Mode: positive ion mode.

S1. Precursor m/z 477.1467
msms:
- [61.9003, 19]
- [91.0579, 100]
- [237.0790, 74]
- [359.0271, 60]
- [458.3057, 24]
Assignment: Reads as siloxane background ion. A better scan would help confirm this. RT 2.2 min.

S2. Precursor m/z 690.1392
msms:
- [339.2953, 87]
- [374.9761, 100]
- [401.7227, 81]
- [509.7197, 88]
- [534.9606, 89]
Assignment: Reads as inorganic or metal-containing ion. RT 2.2 min.

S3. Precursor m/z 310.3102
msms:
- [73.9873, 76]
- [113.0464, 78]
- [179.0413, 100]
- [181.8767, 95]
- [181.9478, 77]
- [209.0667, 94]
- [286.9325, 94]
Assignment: Ion formula C20H40NO+; adduct and structure open. A better scan would help confirm this. Much of the strong signal is not assigned to this ion. RT 2.2 min.

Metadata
Organism: Homo sapiens
Acquired on: Thermo Scientific Q Exactive Orbitrap
Material: cerebrospinal fluid
Clinical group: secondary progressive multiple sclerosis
Time: run-in end (before transplantation)
Treatment: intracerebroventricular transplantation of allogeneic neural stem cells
Method: lipidomics positive mode
Run details: time group: REND
Project: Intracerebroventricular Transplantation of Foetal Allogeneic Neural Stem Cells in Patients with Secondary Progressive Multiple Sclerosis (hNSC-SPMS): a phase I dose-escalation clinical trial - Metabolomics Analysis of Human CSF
